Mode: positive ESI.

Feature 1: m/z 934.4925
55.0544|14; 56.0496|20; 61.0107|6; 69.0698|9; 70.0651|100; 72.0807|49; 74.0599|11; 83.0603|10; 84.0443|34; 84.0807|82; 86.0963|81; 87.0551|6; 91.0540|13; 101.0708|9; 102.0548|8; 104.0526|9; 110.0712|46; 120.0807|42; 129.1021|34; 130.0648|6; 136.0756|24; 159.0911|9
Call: Fragments with one fitting formula: 110.0712 C5H8N3+, 86.0963 C5H12N+, 84.0807 C5H10N+, 72.0807 C4H10N+, 70.0651 C4H8N+. RT 320 s.

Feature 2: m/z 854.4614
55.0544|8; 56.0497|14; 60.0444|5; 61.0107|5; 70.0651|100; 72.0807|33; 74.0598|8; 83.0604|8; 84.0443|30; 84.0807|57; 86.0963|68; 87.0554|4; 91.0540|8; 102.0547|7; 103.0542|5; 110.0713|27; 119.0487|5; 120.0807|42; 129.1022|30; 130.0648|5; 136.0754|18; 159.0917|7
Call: Fragments with one fitting formula: 86.0963 C5H12N+, 84.0807 C5H10N+, 84.0443 C4H6NO+, 72.0807 C4H10N+, 70.0651 C4H8N+. RT 320 s.

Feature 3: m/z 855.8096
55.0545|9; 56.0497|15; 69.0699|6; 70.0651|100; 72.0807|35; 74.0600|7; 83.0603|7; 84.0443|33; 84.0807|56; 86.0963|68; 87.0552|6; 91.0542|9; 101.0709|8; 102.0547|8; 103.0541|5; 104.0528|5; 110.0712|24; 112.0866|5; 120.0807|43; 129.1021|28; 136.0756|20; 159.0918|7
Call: Fragments with one fitting formula: 86.0963 C5H12N+, 84.0807 C5H10N+, 84.0443 C4H6NO+, 72.0807 C4H10N+, 70.0651 C4H8N+. RT 320 s.

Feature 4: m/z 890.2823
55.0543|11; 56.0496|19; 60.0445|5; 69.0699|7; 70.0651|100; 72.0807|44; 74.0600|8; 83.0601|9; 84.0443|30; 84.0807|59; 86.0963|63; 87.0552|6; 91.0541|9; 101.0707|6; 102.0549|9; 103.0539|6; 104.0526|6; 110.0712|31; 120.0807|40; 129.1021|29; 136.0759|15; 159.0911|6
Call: Fragments with one fitting formula: 110.0712 C5H8N3+, 86.0963 C5H12N+, 84.0807 C5H10N+, 72.0807 C4H10N+, 70.0651 C4H8N+. RT 320 s.

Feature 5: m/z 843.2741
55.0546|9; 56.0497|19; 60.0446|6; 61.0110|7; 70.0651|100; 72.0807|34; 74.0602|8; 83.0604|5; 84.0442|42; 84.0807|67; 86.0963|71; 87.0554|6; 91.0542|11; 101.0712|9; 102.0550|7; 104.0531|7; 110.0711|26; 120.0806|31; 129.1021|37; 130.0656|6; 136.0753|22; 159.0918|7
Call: Fragments with one fitting formula: 86.0963 C5H12N+, 84.0807 C5H10N+, 84.0442 C4H6NO+, 72.0807 C4H10N+, 70.0651 C4H8N+. RT 322 s.

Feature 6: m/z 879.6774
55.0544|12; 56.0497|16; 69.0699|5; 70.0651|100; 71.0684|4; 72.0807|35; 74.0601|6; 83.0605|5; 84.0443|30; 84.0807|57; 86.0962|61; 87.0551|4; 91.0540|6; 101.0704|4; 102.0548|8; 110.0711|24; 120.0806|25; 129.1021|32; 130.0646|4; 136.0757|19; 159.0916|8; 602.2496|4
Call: Fragments with one fitting formula: 86.0962 C5H12N+, 84.0807 C5H10N+, 84.0443 C4H6NO+, 72.0807 C4H10N+, 70.0651 C4H8N+. RT 322 s.

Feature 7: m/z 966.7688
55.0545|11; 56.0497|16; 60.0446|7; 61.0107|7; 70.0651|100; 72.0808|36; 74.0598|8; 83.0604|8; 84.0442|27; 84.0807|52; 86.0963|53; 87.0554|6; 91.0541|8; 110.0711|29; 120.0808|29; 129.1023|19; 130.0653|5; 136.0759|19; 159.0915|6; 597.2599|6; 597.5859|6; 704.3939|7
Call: Fragments with one fitting formula: 110.0711 C5H8N3+, 86.0963 C5H12N+, 84.0807 C5H10N+, 72.0808 C4H10N+, 70.0651 C4H8N+. RT 327 s.

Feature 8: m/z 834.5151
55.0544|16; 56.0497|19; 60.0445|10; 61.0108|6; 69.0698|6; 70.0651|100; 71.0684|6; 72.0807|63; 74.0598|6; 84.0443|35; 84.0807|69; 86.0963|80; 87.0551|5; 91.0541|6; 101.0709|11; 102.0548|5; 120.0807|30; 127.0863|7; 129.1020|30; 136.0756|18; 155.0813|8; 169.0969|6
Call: Fragments with one fitting formula: 86.0963 C5H12N+, 84.0807 C5H10N+, 84.0443 C4H6NO+, 72.0807 C4H10N+, 70.0651 C4H8N+. RT 331 s.

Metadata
Species: Mus musculus
Instrument: Q Exactive
Extract: 70% methanol
Material: liver
Data set: BAAT knockout mouse metabolome
Repository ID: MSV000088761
